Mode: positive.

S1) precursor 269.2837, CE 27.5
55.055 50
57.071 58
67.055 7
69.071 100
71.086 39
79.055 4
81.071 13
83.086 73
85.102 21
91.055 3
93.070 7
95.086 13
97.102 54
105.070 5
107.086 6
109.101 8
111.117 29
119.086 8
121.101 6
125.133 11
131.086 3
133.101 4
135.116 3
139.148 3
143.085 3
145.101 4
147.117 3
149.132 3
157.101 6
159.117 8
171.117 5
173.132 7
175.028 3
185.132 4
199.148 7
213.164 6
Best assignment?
Tentatively the lipid FOH 18:1 (C18H36O, [M+H]+).
Annotated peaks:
125.133: C9H17+
111.117: C8H15+
109.101: C8H13+
97.102: C7H13+
95.086: C7H11+
85.102: C6H13+
83.086: C6H11+
81.071: C6H9+
71.086: C5H11+
69.071: C5H9+
67.055: C5H7+
57.071: C4H9+
55.055: C4H7+

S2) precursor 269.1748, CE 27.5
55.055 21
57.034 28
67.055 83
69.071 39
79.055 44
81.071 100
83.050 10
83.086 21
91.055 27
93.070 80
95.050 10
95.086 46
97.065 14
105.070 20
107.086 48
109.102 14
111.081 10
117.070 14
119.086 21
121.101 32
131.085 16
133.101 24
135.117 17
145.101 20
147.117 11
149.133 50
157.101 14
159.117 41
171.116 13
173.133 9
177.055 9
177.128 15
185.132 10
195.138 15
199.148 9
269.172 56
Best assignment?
By mass alone: 149.133 C11H17+, 147.117 C11H15+, 135.117 C10H15+, 133.101 C10H13+, 121.101 C9H13+, 119.086 C9H11+, 111.081 C7H11O+, 109.102 C8H13+, 107.086 C8H11+, 105.070 C8H9+, 97.065 C6H9O+, 95.086 C7H11+, 95.050 C6H7O+, 93.070 C7H9+, 91.055 C7H7+, 83.086 C6H11+, 83.050 C5H7O+, 81.071 C6H9+, 79.055 C6H7+, 69.071 C5H9+. No formula scored well. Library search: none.

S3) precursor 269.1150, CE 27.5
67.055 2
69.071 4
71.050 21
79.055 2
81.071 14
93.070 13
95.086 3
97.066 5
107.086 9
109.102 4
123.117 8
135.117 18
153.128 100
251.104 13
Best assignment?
Neutral losses: H2O to 251.104. Formula candidates: C10H22O6P+ (64% of fragment height); C15H18NaO3+ (82% of fragment height). Top candidate: [M+H]+ of C10H21O6P. Under C10H22O6P+: assigned ions: 251.104 C10H20O5P+, 135.117 C10H15+, 123.117 C9H15+, 109.102 C8H13+, 107.086 C8H11+, 97.066 C6H9O+, 93.070 C7H9+, 81.071 C6H9+, 71.050 C4H7O+, 69.071 C5H9+. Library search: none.

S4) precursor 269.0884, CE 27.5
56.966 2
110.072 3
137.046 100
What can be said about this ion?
Likely Inosine, O=c1nc[nH]c2c1ncn2C1OC(CO)C(O)C1O (C10H12N4O5, [M+H]+).
Possible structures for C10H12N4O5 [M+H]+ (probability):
Inosine, O=c1nc[nH]c2c1ncn2C1OC(CO)C(O)C1O (0.74)
Allopurinol riboside, OCC1OC(n2ncc3c(O)ncnc32)C(O)C1O (0.09)
none of these (0.17)
Annotated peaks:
137.046: C5H5N4O+ from *n1cnc2c(=O)nc[nH]c21

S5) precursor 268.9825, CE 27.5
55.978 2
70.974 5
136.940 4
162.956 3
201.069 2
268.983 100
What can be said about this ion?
Reads as inorganic or metal-containing ion.

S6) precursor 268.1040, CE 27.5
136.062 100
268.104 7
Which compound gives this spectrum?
Tentatively Adenosine, Nc1ncnc2c1ncn2C1OC(CO)C(O)C1O or a related isomer (C10H13N5O4, [M+H]+).
Possible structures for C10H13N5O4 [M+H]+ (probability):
Adenosine, Nc1ncnc2c1ncn2C1OC(CO)C(O)C1O (0.43)
none of these (0.57)
Annotated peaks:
268.104: C10H14N5O4+ precursor
136.062: C5H6N5+

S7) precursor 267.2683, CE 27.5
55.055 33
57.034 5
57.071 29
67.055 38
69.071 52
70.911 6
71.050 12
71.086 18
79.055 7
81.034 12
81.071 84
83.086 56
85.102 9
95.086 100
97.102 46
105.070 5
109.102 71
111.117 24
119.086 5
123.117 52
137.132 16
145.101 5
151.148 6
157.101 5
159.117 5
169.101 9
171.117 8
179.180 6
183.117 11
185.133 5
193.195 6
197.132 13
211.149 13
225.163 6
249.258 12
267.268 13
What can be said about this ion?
Tentatively the lipid FOH 18:2 (C18H34O, [M+H]+).
Annotated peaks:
267.268: C18H35O+ precursor
249.258: C18H33+ (H2O lost)
193.195: C14H25+ (C4H10O lost)
179.180: C13H23+ (C5H12O lost)
151.148: C11H19+
137.132: C10H17+
123.117: C9H15+
111.117: C8H15+
109.102: C8H13+
97.102: C7H13+
95.086: C7H11+
85.102: C6H13+
83.086: C6H11+
81.071: C6H9+
79.055: C6H7+
71.086: C5H11+
71.050: C4H7O+
69.071: C5H9+
67.055: C5H7+
57.071: C4H9+
57.034: C3H5O+
55.055: C4H7+

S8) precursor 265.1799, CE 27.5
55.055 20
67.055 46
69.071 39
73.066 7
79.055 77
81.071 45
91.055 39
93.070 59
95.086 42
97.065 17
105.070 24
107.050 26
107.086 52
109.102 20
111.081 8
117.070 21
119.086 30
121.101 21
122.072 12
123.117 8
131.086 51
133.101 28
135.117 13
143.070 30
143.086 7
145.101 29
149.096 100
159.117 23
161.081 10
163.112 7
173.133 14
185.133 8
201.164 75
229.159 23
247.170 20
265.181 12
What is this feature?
Tentatively the lipid FA 16:4;O (C16H24O3, [M+H]+).
Annotated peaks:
265.181: C16H25O3+ precursor
247.170: C16H23O2+ (H2O lost)
229.159: C16H21O+ (2 H2O lost)
201.164: C15H21+ (CH2O2 + H2O lost)
185.133: C14H17+ (C2H8O3 lost)
173.133: C13H17+ (C3H8O3 lost)
163.112: C11H15O+
159.117: C12H15+
149.096: C10H13O+
145.101: C11H13+
143.086: C11H11+
143.070: C7H11O3+
135.117: C10H15+
133.101: C10H13+
131.086: C10H11+
123.117: C9H15+
121.101: C9H13+
119.086: C9H11+
117.070: C9H9+
111.081: C7H11O+
109.102: C8H13+
107.086: C8H11+
107.050: C7H7O+
105.070: C8H9+
97.065: C6H9O+
95.086: C7H11+
93.070: C7H9+
91.055: C7H7+
81.071: C6H9+
79.055: C6H7+
73.066: C4H9O+
69.071: C5H9+
67.055: C5H7+
55.055: C4H7+

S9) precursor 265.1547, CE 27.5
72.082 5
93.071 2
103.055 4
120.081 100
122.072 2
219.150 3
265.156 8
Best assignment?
Likely Phenylalanylvaline, CC(C)C(NC(=O)C(N)Cc1ccccc1)C(=O)O or a close isomer (C14H20N2O3, [M+H]+). Likely class: Carboxylic acids and derivatives.
Possible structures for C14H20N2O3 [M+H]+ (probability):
Phenylalanylvaline, CC(C)C(NC(=O)C(N)Cc1ccccc1)C(=O)O (0.86)
none of these (0.14)
Annotated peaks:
265.156: C14H21N2O3+ precursor
120.081: C8H10N+
103.055: C8H7+
72.082: C4H10N+

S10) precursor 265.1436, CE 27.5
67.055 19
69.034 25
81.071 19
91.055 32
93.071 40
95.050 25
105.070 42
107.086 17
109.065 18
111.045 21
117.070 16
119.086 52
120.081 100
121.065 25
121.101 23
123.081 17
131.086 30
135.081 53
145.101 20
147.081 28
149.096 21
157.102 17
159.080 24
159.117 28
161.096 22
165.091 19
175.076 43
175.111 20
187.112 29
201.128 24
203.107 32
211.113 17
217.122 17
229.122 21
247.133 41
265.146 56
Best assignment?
Neutral losses: H2O to 247.133, 2 H2O to 229.122, CH2O2 + H2O to 201.128, C6H10O4 to 119.086. By mass alone: 159.117 C12H15+, 157.102 C12H13+, 149.096 C10H13O+, 145.101 C11H13+, 135.081 C9H11O+, 131.086 C10H11+, 123.081 C8H11O+, 121.101 C9H13+, 121.065 C8H9O+, 120.081 C8H10N+, 119.086 C9H11+, 117.070 C9H9+, 111.045 C6H7O2+, 109.065 C7H9O+, 107.086 C8H11+, 105.070 C8H9+, 95.050 C6H7O+, 93.071 C7H9+, 91.055 C7H7+, 81.071 C6H9+. No formula scored well. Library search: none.

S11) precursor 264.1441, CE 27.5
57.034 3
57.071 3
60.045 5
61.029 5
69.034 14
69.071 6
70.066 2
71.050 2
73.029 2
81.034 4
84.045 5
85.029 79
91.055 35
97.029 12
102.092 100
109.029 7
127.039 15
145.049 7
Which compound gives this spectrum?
Ion C11H22NO6+, likely [M+H]+ of C11H21NO6; structure open.
Possible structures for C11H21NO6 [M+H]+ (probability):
CC(C)CC=NOC1OC(CO)C(O)C(O)C1O (in silico) (0.15)
CC(C)CC(=O)NC1OC(CO)C(O)C(O)C1O (0.03)
none of these (0.82)
Annotated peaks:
145.049: C6H9O4+
127.039: C6H7O3+
109.029: C6H5O2+
102.092: C5H12NO+
97.029: C5H5O2+
91.055: C7H7+
85.029: C4H5O2+
84.045: C4H6NO+
81.034: C5H5O+
69.071: C5H9+
69.034: C4H5O+
61.029: C2H5O2+
60.045: C2H6NO+

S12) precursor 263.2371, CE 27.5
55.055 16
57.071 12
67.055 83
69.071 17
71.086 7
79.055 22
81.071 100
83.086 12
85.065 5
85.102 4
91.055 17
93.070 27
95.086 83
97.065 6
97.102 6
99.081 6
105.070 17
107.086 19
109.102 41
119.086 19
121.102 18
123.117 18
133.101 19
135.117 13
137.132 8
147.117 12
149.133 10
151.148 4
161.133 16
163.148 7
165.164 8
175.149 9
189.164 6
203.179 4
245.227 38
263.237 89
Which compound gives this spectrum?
Ion formula C18H31O+; adduct and structure open. Likely class: Fatty Acyls.
Annotated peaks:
263.237: C18H31O+ precursor
245.227: C18H29+ (H2O lost)
203.179: C15H23+ (C3H8O lost)
189.164: C14H21+ (C4H10O lost)
175.149: C13H19+ (C5H12O lost)
165.164: C12H21+ (C6H10O lost)
163.148: C12H19+
161.133: C12H17+
149.133: C11H17+
147.117: C11H15+
137.132: C10H17+
135.117: C10H15+
133.101: C10H13+
123.117: C9H15+
121.102: C9H13+
119.086: C9H11+
109.102: C8H13+
107.086: C8H11+
105.070: C8H9+
99.081: C6H11O+
97.102: C7H13+
97.065: C6H9O+
95.086: C7H11+
93.070: C7H9+
91.055: C7H7+
85.102: C6H13+
85.065: C5H9O+
83.086: C6H11+
81.071: C6H9+
79.055: C6H7+
71.086: C5H11+
69.071: C5H9+
67.055: C5H7+
57.071: C4H9+
55.055: C4H7+

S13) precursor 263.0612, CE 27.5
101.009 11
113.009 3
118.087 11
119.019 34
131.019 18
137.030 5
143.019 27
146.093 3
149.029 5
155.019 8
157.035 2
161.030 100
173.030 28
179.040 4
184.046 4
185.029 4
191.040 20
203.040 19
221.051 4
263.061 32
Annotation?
Neutral losses: C2H4O2 to 203.040, C5H8O4 to 131.019, C6H10O5 to 101.009. No formula scored well. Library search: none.

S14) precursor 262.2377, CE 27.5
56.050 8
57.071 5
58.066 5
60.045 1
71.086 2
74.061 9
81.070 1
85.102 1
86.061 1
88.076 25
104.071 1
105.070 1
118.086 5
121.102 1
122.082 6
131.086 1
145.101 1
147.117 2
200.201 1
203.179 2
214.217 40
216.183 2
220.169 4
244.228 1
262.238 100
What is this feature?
Tentatively N,N-bis(2-hydroxyethyl)decan-1-amine oxide, CCCCCCCCCC[N+]([O-])(CCO)CCO or a related isomer (C14H31NO3, [M+H]+).
Possible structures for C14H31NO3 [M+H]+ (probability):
N,N-bis(2-hydroxyethyl)decan-1-amine oxide, CCCCCCCCCC[N+]([O-])(CCO)CCO (0.62)
none of these (0.38)
Annotated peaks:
262.238: C14H32NO3+ precursor
214.217: C13H28NO+ (CH4O2 lost)
122.082: C4H12NO3+
118.086: C5H12NO2+
88.076: C4H10NO+
74.061: C3H8NO+
71.086: C5H11+
58.066: C3H8N+
57.071: C4H9+
56.050: C3H6N+

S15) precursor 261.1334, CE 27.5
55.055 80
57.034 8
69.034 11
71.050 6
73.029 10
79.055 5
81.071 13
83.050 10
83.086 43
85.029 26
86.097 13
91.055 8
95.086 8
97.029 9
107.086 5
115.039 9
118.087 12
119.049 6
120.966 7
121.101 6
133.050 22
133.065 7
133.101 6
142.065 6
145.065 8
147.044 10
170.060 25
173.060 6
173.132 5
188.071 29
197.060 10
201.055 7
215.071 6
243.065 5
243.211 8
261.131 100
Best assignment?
Neutral losses: C6H12O6 to 81.071. By mass alone: 142.065 C10H8N+, 121.101 C9H13+, 118.087 C5H12NO2+, 115.039 C5H7O3+, 107.086 C8H11+, 97.029 C5H5O2+, 95.086 C7H11+, 86.097 C5H12N+, 85.029 C4H5O2+, 83.086 C6H11+, 83.050 C5H7O+, 81.071 C6H9+, 79.055 C6H7+, 73.029 C3H5O2+, 71.050 C4H7O+. No formula scored well. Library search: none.

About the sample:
Study organism: Solidago canadensis
Instrument: Q Exactive
Dataset: Reference metabolome of Solidago canadensis, several tissues, redundant spectra removed
